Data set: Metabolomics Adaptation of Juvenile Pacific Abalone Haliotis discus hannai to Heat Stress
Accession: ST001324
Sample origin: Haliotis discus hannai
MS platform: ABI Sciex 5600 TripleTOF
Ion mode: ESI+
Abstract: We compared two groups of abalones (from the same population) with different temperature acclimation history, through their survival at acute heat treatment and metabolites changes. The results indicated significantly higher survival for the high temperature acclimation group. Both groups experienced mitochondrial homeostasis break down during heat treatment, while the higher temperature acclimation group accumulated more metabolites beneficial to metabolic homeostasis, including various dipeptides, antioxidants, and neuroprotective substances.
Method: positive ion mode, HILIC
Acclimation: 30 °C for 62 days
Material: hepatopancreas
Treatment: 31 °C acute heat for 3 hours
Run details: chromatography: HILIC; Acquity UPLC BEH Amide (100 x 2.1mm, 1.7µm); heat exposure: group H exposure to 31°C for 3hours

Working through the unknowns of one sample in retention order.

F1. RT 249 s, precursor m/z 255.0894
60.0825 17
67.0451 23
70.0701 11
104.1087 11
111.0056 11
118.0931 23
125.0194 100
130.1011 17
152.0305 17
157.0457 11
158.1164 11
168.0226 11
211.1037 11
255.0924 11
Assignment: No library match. Formula candidates: C10H15N4O2S+ (68% of fragment height). Neutral losses: CO2 to 211.1037. Low-mass fragments fit 104.1087 C5H14NO+, 60.0825 C3H10N+.

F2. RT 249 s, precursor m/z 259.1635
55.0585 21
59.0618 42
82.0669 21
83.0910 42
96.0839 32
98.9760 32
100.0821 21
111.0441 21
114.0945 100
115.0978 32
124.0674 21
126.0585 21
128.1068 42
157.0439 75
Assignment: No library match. No formula scored well. Low-mass fragments fit 59.0618 C2H7N2+.

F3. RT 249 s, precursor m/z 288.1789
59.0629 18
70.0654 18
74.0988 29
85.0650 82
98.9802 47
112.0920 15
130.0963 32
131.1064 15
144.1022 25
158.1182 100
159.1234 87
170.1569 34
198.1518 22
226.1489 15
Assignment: Ion formula probably C14H26NO5+. (p = 0.71).
Assigned peaks: 70.0654 = C4H8N+ | 85.0650 = C5H9O+ | 131.1064 = C7H15O2+ | 144.1022 = C7H14NO2+ | 158.1182 = C8H16NO2+ | 170.1569 = C10H20NO+ | 198.1518 = C11H20NO2+ loss of C3H6O3

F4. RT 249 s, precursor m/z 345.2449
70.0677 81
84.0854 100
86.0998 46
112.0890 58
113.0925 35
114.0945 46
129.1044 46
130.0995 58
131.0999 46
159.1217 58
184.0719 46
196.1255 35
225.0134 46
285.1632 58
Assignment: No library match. No formula scored well. Low-mass fragments fit 129.1044 C6H13N2O+.

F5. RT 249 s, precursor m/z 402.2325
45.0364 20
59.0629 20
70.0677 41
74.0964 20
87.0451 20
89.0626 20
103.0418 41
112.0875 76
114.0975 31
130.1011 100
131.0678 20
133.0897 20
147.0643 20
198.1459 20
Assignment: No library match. No formula scored well. Low-mass fragments fit 87.0451 C4H7O2+, 74.0964 C4H12N+.

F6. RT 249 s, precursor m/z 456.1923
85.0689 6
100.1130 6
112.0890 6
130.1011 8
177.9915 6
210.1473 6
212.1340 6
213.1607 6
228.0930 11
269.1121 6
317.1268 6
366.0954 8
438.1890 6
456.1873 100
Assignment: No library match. No formula scored well. Neutral losses: H2O to 438.1890. Low-mass fragments fit 100.1130 C6H14N+.

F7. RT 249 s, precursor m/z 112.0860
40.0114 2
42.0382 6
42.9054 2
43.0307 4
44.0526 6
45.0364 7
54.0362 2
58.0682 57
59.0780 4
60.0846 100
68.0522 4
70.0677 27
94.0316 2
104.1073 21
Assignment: Ion formula probably C5H10N3+. A better scan would help confirm this. Much of the strong signal is not assigned to this ion.

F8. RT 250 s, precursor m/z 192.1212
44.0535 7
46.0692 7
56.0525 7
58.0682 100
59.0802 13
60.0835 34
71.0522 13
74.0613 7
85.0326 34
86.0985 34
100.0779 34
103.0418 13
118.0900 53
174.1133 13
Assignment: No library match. No formula scored well. Neutral losses: H2O to 174.1133.

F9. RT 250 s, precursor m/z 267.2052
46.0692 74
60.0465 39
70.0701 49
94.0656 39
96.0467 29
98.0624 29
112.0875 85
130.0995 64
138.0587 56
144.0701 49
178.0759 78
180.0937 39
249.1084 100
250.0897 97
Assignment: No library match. No formula scored well.

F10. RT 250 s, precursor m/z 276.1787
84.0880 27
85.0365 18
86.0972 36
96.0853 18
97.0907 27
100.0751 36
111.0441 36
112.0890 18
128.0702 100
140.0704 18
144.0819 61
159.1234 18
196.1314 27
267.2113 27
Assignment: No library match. Formula candidates: C13H26NO5+ (54% of fragment height). Low-mass fragments fit 144.0819 C10H10N+, 86.0972 C5H12N+. Possible markers: 86.0972 (leucine or isoleucine immonium).

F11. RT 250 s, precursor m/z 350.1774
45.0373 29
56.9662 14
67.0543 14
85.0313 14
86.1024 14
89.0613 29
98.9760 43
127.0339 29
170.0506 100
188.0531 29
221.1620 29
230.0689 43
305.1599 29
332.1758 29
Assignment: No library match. No formula scored well. Neutral losses: CH3NO to 305.1599. Low-mass fragments fit 89.0613 C4H9O2+. Possible markers: 89.0613 (polyethylene glycol unit).

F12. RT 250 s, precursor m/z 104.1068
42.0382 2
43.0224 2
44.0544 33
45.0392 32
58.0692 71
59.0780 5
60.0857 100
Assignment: Ion formula probably C5H14NO+. The call may need more than this one scan. Much of the strong signal is not assigned to this ion.

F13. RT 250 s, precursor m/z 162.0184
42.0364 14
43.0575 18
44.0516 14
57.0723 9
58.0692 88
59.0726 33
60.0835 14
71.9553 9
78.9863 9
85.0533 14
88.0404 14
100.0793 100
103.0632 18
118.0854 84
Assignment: Composition C3H9NNaO3S+; not identified further. This ion alone may not settle the call. Much of the strong signal is not assigned to this ion.

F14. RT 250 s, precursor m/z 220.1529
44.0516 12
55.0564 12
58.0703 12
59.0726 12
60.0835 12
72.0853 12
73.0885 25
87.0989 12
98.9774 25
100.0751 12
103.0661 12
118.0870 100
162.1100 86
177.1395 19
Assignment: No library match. No formula scored well. Low-mass fragments fit 118.0870 C5H12NO2+.

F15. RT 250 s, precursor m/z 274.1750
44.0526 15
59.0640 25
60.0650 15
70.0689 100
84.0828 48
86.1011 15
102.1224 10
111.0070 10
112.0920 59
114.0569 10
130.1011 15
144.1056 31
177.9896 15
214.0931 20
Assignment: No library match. No formula scored well.
